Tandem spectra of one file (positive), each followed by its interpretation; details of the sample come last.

{"spectrum": 1, "selected_ion_mz": 506.3481, "z": "1+", "peak_list": {"506.3472": [758, "C29H48NO6+ precursor"], "249.1848": [192, "C16H25O2+"], "147.1166": [121, "C11H15+"], "145.1012": [117, "C11H13+"], "144.1019": [110, "C7H14NO2+"], "135.1165": [100, "C10H15+"], "133.1010": 190, "131.0854": [128, "C10H11+"], "121.1010": [133, "C9H13+"], "119.0855": [195, "C9H11+"], "117.0698": [123, "C9H9+"], "109.1011": [138, "C8H13+"], "107.0855": [180, "C8H11+"], "105.0698": [198, "C8H9+"], "95.0854": [312, "C7H11+"], "93.0698": [302, "C7H9+"], "91.0541": [196, "C7H7+"], "85.0284": [999, "C4H5O2+"], "81.0700": [293, "C6H9+"], "79.0543": [200, "C6H7+"], "67.0545": [285, "C5H7+"], "60.0812": [286, "C3H10N+"]}}
Annotation: A weak lead: CAR 22:5;O2, C29H47NO6, [M+H]+. Elutes at 322 s.

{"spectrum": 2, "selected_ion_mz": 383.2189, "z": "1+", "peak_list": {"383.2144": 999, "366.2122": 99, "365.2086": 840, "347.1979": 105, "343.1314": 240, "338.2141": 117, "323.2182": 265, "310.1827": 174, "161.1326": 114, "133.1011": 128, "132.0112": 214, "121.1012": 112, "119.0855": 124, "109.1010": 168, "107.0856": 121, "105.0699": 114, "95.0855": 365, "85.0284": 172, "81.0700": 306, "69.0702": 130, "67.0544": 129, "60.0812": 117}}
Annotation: Precursor loses H2O to 365.2086, 2 H2O to 347.1979. Low-mass fragments fit 161.1326 C12H17+, 121.1012 C9H13+, 119.0855 C9H11+, 109.1010 C8H13+, 107.0856 C8H11+, 105.0699 C8H9+, 95.0855 C7H11+, 85.0284 C4H5O2+, 81.0700 C6H9+, 69.0702 C5H9+, 67.0544 C5H7+, 60.0812 C3H10N+. Tentative formulas, best first: C19H31N2O6+ (80% of fragment height). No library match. Elutes at 322 s.

{"spectrum": 3, "selected_ion_mz": 329.2578, "z": "1+", "peak_list": {"329.2593": [999, "C21H33N2O+ precursor"], "311.2023": 59, "209.2011": [357, "C13H25N2+"], "150.1358": 49, "149.1324": [736, "C11H17+"], "135.1167": [71, "C10H15+"], "121.1010": [252, "C9H13+"], "121.0647": [258, "C8H9O+"], "109.1012": [65, "C8H13+"], "107.0854": [502, "C8H11+"], "105.0698": [50, "C8H9+"], "95.0854": [165, "C7H11+"], "93.0698": [559, "C7H9+"], "91.0542": [59, "C7H7+"], "89.0597": 39, "85.0648": [52, "C5H9O+"], "83.0856": [104, "C6H11+"], "81.0699": [351, "C6H9+"], "79.0543": [244, "C6H7+"], "69.0701": [100, "C5H9+"], "67.0545": [175, "C5H7+"], "55.0547": [60, "C4H7+"]}}
Annotation: Best ion formula, uncertain: C21H33N2O+. Elutes at 323 s.

{"spectrum": 4, "selected_ion_mz": 239.1487, "z": "1+", "peak_list": {"239.1473": [61, "C10H23O6+ precursor"], "211.2166": 34, "195.1125": 59, "186.1088": 118, "179.1428": 92, "177.1012": 63, "151.0970": 32, "133.0858": 342, "123.0804": 36, "121.1012": 28, "109.1009": 31, "107.0854": 36, "107.0700": 29, "105.0699": [57, "C8H9+"], "95.0854": [70, "C7H11+"], "93.0698": 32, "89.0597": [999, "C4H9O2+ from *CCOCCO"], "81.0700": [90, "C6H9+"], "69.0701": [41, "C5H9+"], "67.0546": 34, "57.0703": 25, "56.9651": 50}}
Annotation: Likely pentaethylene glycol, OCCOCCOCCOCCOCCO (C10H22O6, [M+H]+). Elutes at 323 s.
Candidates for C10H22O6 [M+H]+, with the chance of each: pentaethylene glycol, OCCOCCOCCOCCOCCO: 0.79; none of these: 0.21

{"spectrum": 5, "selected_ion_mz": 337.2342, "z": "1+", "peak_list": {"337.2347": [999, "C18H34NaO4+ precursor"], "279.1587": 93, "277.1406": 155, "237.0749": 53, "199.0150": 35, "193.0490": 77, "177.1267": [39, "C12H17O+"], "177.0017": 40, "149.1326": [63, "C11H17+"], "149.0234": 92, "135.1166": [80, "C10H15+"], "121.1013": [37, "C9H13+"], "109.1010": [43, "C8H13+"], "107.0854": [92, "C8H11+"], "98.9753": 37, "95.0854": [64, "C7H11+"], "93.0698": [90, "C7H9+"], "85.0284": [194, "C4H5O2+"], "81.0700": [84, "C6H9+"], "79.0543": [45, "C6H7+"], "69.0701": [48, "C5H9+"], "67.0544": [38, "C5H7+"]}}
Annotation: Likely formula C18H34O4 ([M+Na]+, ion C18H34NaO4+). Elutes at 324 s.

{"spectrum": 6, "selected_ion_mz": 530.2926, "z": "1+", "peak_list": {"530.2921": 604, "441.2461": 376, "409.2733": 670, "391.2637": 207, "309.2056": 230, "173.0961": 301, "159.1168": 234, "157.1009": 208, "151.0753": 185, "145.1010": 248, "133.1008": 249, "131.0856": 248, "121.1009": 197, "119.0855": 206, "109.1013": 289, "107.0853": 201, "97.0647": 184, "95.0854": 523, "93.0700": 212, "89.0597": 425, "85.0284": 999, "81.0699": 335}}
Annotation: Low-mass fragments fit 159.1168 C12H15+, 157.1009 C12H13+, 145.1010 C11H13+, 131.0856 C10H11+, 121.1009 C9H13+, 119.0855 C9H11+, 109.1013 C8H13+, 107.0853 C8H11+, 97.0647 C6H9O+, 95.0854 C7H11+, 93.0700 C7H9+, 89.0597 C4H9O2+, 85.0284 C4H5O2+, 81.0699 C6H9+. No confident formula. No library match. Elutes at 324 s.

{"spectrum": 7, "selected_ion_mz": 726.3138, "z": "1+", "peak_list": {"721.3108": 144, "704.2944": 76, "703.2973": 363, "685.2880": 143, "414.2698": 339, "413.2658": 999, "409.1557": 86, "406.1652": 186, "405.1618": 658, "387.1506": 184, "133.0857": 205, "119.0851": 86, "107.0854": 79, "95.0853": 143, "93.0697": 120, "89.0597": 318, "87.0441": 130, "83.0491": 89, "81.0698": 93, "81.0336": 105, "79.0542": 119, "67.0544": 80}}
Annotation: Low-mass fragments fit 119.0851 C9H11+, 107.0854 C8H11+, 95.0853 C7H11+, 93.0697 C7H9+, 89.0597 C4H9O2+, 87.0441 C4H7O2+, 83.0491 C5H7O+, 81.0698 C6H9+, 81.0336 C5H5O+, 79.0542 C6H7+, 67.0544 C5H7+. No confident formula. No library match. Elutes at 324 s.

{"spectrum": 8, "selected_ion_mz": 585.3366, "z": "1+", "peak_list": {"585.3371": [179, "C29H49N2O10+ precursor"], "371.2176": [306, "C18H31N2O6+"], "324.2162": [113, "C18H30NO4+"], "299.1383": [59, "C17H19N2O3+"], "242.1382": 37, "217.1260": 46, "216.1230": [999, "C10H18NO4+"], "202.1072": [280, "C9H16NO4+"], "159.0652": [252, "C7H11O4+"], "145.0494": [58, "C6H9O4+"], "133.0859": 40, "123.1167": [478, "C9H15+"], "115.0389": [95, "C5H7O3+"], "102.0913": [87, "C5H12NO+"], "99.0440": [61, "C5H7O2+"], "95.0856": [47, "C7H11+"], "89.0597": [78, "C4H9O2+"], "85.0285": [41, "C4H5O2+"], "84.0809": [92, "C5H10N+"], "84.0444": [46, "C4H6NO+"], "81.0700": [218, "C6H9+"], "67.0545": [44, "C5H7+"]}}
Annotation: Best ion formula, uncertain: C29H49N2O10+. Elutes at 324 s.

{"spectrum": 9, "selected_ion_mz": 745.3603, "z": "1+", "peak_list": {"602.3618": 21, "601.3596": [133, "C31H53O11+"], "583.3492": [52, "C31H51O10+"], "447.1871": 34, "429.1761": 20, "428.1763": 22, "423.1722": [116, "C14H31O14+"], "406.1646": 77, "405.1616": 999, "387.1509": [234, "C14H27O12+"], "369.1402": 31, "351.1316": 31, "250.9892": 94, "232.9784": [47, "C3H5O12+"], "89.0596": 39}}
Annotation: Best ion formula, uncertain: C36H57O16+. This scan alone may not settle the call. Elutes at 324 s.

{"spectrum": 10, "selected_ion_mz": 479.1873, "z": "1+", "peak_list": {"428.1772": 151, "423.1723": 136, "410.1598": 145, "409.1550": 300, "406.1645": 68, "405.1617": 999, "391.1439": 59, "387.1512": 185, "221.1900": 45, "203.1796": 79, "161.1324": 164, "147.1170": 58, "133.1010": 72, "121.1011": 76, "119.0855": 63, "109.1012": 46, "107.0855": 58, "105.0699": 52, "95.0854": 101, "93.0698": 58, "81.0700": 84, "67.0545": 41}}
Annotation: Low-mass fragments fit 161.1324 C12H17+, 147.1170 C11H15+, 121.1011 C9H13+, 119.0855 C9H11+, 107.0855 C8H11+, 105.0699 C8H9+, 95.0854 C7H11+, 93.0698 C7H9+, 81.0700 C6H9+. No confident formula. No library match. Elutes at 325 s.

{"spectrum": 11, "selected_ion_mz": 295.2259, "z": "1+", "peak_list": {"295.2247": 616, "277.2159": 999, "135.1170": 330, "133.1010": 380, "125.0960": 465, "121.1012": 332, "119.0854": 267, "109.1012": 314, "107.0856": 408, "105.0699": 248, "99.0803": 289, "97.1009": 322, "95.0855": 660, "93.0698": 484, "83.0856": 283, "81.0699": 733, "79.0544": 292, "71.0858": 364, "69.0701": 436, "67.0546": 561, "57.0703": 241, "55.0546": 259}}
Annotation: Precursor loses H2O to 277.2159. Low-mass fragments fit 135.1170 C10H15+, 125.0960 C8H13O+, 121.1012 C9H13+, 119.0854 C9H11+, 109.1012 C8H13+, 107.0856 C8H11+, 105.0699 C8H9+, 99.0803 C6H11O+, 97.1009 C7H13+, 95.0855 C7H11+, 93.0698 C7H9+, 83.0856 C6H11+, 81.0699 C6H9+, 79.0544 C6H7+, 71.0858 C5H11+, 69.0701 C5H9+, 67.0546 C5H7+, 57.0703 C4H9+, 55.0546 C4H7+. No confident formula. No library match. Elutes at 325 s.

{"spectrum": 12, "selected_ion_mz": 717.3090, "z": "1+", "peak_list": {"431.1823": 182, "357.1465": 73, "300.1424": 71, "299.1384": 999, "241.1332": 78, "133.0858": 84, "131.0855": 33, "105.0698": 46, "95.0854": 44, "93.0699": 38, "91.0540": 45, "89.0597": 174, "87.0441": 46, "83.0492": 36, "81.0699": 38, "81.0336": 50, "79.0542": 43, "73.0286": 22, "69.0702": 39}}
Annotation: Low-mass fragments fit 89.0597 C4H9O2+, 81.0336 C5H5O+. No confident formula. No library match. Elutes at 325 s.

{"spectrum": 13, "selected_ion_mz": 411.1987, "z": "1+", "peak_list": {"411.1970": [999, "C19H32NaO8+ precursor"], "405.1608": 41, "352.1805": 50, "351.2130": 46, "351.1772": [656, "C17H28NaO6+"], "350.2019": 77, "291.1562": [237, "C15H24NaO4+"], "231.1357": [57, "C13H20NaO2+"], "149.1324": [415, "C11H17+"], "136.0523": [83, "C8H8O2+•"], "133.0876": 55, "121.1028": 136, "107.0870": 230, "95.0870": 67, "93.0714": 222, "89.0612": 127, "85.0299": 136, "83.0870": 52, "81.0714": 130, "79.0558": 80, "69.0715": 44, "67.0558": 52}}
Annotation: Likely formula C19H32O8 ([M+Na]+, ion C19H32NaO8+). This ion alone may not settle the call. Elutes at 325 s.

{"spectrum": 14, "selected_ion_mz": 567.2406, "z": "1+", "peak_list": {"567.2389": [999, "C26H40NaO12+ precursor"], "507.2203": [396, "C24H36NaO10+"], "447.1968": [234, "C22H32NaO8+"], "327.1570": [234, "C18H24NaO4+"], "267.1344": [355, "C16H20NaO2+"], "245.1528": [249, "C16H21O2+"], "185.1326": [296, "C14H17+"], "157.1011": [211, "C12H13+"], "145.1013": [277, "C11H13+"], "143.0853": [234, "C11H11+"], "133.0858": 547, "131.0854": [253, "C10H11+"], "121.0648": [207, "C8H9O+"], "119.0855": [265, "C9H11+"], "105.0697": [220, "C8H9+"], "95.0856": [266, "C7H11+"], "93.0699": [235, "C7H9+"], "89.0596": [950, "C4H9O2+"], "87.0441": [370, "C4H7O2+"], "81.0700": [198, "C6H9+"], "79.0544": [180, "C6H7+"], "73.0286": [184, "C3H5O2+"]}}
Annotation: Best ion formula, uncertain: C26H40NaO12+. Elutes at 328 s.

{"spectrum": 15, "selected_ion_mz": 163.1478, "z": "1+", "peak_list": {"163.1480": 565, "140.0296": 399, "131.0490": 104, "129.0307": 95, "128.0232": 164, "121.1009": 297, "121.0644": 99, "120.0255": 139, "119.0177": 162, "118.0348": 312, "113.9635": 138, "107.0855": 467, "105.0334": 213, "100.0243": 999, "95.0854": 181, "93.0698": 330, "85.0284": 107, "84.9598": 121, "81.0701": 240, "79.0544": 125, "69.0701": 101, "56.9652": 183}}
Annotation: The ion is C12H19+. Some main peaks are unassigned, so the spectrum may be mixed. Elutes at 328 s.

{"spectrum": 16, "selected_ion_mz": 637.2822, "z": "1+", "peak_list": {"637.2823": [999, "C30H46NaO13+ precursor"], "577.2625": [539, "C28H42NaO11+"], "517.2392": [368, "C26H38NaO9+"], "255.1736": [603, "C18H23O+"], "197.1320": [317, "C15H17+"], "171.1166": [650, "C13H15+"], "157.1012": [309, "C12H13+"], "145.1011": [443, "C11H13+"], "143.0856": [570, "C11H11+"], "133.1009": 577, "133.0858": 295, "131.0857": [383, "C10H11+"], "129.0699": [640, "C10H9+"], "119.0856": [360, "C9H11+"], "117.0697": [387, "C9H9+"], "105.0698": [358, "C8H9+"], "95.0855": [328, "C7H11+"], "93.0698": [361, "C7H9+"], "91.0541": [490, "C7H7+"], "89.0598": [563, "C4H9O2+"], "81.0700": [454, "C6H9+"], "79.0543": [334, "C6H7+"]}}
Annotation: Best ion formula, uncertain: C30H46NaO13+. Elutes at 328 s.

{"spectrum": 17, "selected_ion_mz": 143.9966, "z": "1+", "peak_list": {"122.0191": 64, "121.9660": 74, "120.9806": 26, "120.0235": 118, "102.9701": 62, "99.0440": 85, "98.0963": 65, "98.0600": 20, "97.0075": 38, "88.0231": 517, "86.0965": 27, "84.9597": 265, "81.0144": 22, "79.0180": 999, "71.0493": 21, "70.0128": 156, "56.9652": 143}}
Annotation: Low-mass fragments fit 79.0180 C5H3O+. No confident formula. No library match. Elutes at 328 s.

{"spectrum": 18, "selected_ion_mz": 679.4597, "z": "1+", "peak_list": {"679.4598": [999, "C33H68NaO12+ precursor"], "447.3451": 23, "405.1613": 40, "387.1514": 26, "177.1118": [26, "C8H17O4+"], "162.1128": 20, "145.1012": [22, "C11H13+"], "133.1012": 12, "133.0856": 78, "131.0852": [24, "C10H11+"], "121.1008": [20, "C9H13+"], "107.0854": [23, "C8H11+"], "95.0855": [27, "C7H11+"], "93.0697": [27, "C7H9+"], "91.0540": [31, "C7H7+"], "89.0597": [149, "C4H9O2+ from *COC(C)CO"], "87.0440": [49, "C4H7O2+"], "81.0700": [32, "C6H9+"], "81.0336": [20, "C5H5O+"], "79.0541": [20, "C6H7+"], "73.0285": [24, "C3H5O2+"], "67.0545": [24, "C5H7+"]}}
Annotation: Likely PPG (11), CC(O)COC(C)COC(C)COC(C)COC(C)COC(C)COC(C)COC(C)COC(C)COC(C)COC(C)CO (C33H68O12, [M+Na]+). Likely class: Organooxygen compounds. This ion alone may not settle the call. Elutes at 329 s.

{"spectrum": 19, "selected_ion_mz": 487.3232, "z": "1+", "peak_list": {"487.3237": [999, "C24H48NaO8+ precursor"], "445.2771": [53, "C21H42NaO8+"], "419.1779": 55, "357.1477": 41, "291.1946": 52, "231.1740": [100, "C16H23O+"], "213.1635": [72, "C16H21+"], "187.1479": [46, "C14H19+"], "173.1324": [119, "C13H17+"], "171.1165": [43, "C13H15+"], "163.1156": 39, "162.1123": 135, "157.1012": [41, "C12H13+"], "147.1167": [71, "C11H15+"], "145.1011": [51, "C11H13+"], "133.1010": 47, "131.0855": [74, "C10H11+"], "119.0854": [56, "C9H11+"], "107.0855": [49, "C8H11+"], "95.0855": [58, "C7H11+"], "95.0490": [40, "C6H7O+"], "81.0699": [42, "C6H9+"]}}
Annotation: Likely formula C24H48O8 ([M+Na]+, ion C24H48NaO8+). This ion alone may not settle the call. Elutes at 330 s.

{"spectrum": 20, "selected_ion_mz": 460.2685, "z": "1+", "peak_list": {"437.1276": 599, "419.1162": 242, "414.1989": 564, "413.2034": 410, "391.1847": 573, "390.1861": 457, "280.2630": 202, "203.1431": [179, "C14H19O+"], "165.0910": [275, "C10H13O2+"], "135.0805": [200, "C9H11O+"], "133.0857": 297, "123.1166": [171, "C9H15+"], "121.1009": [175, "C9H13+"], "119.0855": [999, "C9H11+"], "109.1013": [220, "C8H13+"], "107.0854": [236, "C8H11+"], "95.0855": [323, "C7H11+"], "93.0698": [186, "C7H9+"], "89.0597": 695, "85.0283": [236, "C4H5O2+"], "81.0699": [379, "C6H9+"], "72.0809": [169, "C4H10N+"]}}
Annotation: Best ion formula, uncertain: C25H35N5NaO2+. This scan alone may not settle the call. Elutes at 330 s.

{"spectrum": 21, "selected_ion_mz": 482.3694, "z": "1+", "peak_list": {"447.3453": 38, "423.2355": 109, "363.2137": 76, "307.2596": 92, "303.1921": 36, "215.1636": 39, "157.1223": [450, "C9H17O2+"], "147.1168": 38, "133.1010": 37, "121.1011": [48, "C9H13+"], "117.0908": [74, "C6H13O2+"], "115.0752": [151, "C6H11O2+"], "107.0854": [40, "C8H11+"], "101.0960": [58, "C6H13O+"], "99.0803": [189, "C6H11O+"], "97.0647": 39, "95.0854": [68, "C7H11+"], "93.0698": [50, "C7H9+"], "85.0284": [92, "C4H5O2+"], "81.0699": [119, "C6H9+"], "59.0495": [282, "C3H7O+"], "57.0339": [999, "C3H5O+"]}}
Annotation: Likely formula C24H48O8 ([M+NH4]+, ion C24H52NO8+). Elutes at 331 s.
Candidates for C24H48O8 [M+NH4]+, with the chance of each: C=CCOCC(C)OCC(C)OCC(C)OCC(C)OCC(C)OCC(C)OCC(C)O (in silico): 0.10; 1,5,9,13,17,21,25,29-octaoxacyclodotriacontane, C1COCCCOCCCOCCCOCCCOCCCOCCCOCCCOC1: 0.08; none of these: 0.82

{"spectrum": 22, "selected_ion_mz": 397.2192, "z": "1+", "peak_list": {"397.2191": [999, "C19H34NaO7+ precursor"], "357.1470": 809, "337.1980": [413, "C17H30NaO5+"], "277.1767": [114, "C15H26NaO3+"], "195.1741": [50, "C13H23O+"], "177.1637": [87, "C13H21+"], "167.0676": [53, "C7H12NaO3+"], "139.1118": [40, "C9H15O+"], "137.1323": [56, "C10H17+"], "135.1167": [51, "C10H15+"], "123.1167": [60, "C9H15+"], "121.1012": [81, "C9H13+"], "111.0804": [65, "C7H11O+"], "109.1011": [293, "C8H13+"], "107.0854": [74, "C8H11+"], "95.0854": [201, "C7H11+"], "93.0698": [75, "C7H9+"], "85.0648": [83, "C5H9O+"], "81.0699": [205, "C6H9+"], "79.0543": [43, "C6H7+"], "69.0701": [55, "C5H9+"], "67.0545": [199, "C5H7+"]}}
Annotation: Likely formula C19H34O7 ([M+Na]+, ion C19H34NaO7+). Elutes at 331 s.

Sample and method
Organism: Homo sapiens
Acquired on: Q Exactive
Study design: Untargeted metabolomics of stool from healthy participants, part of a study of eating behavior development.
Method: C18 RP-UHPLC, Q Exactive, positive mode
Extract: ethanol-water (9:1)
Material: stool
Clinical group: healthy
Project: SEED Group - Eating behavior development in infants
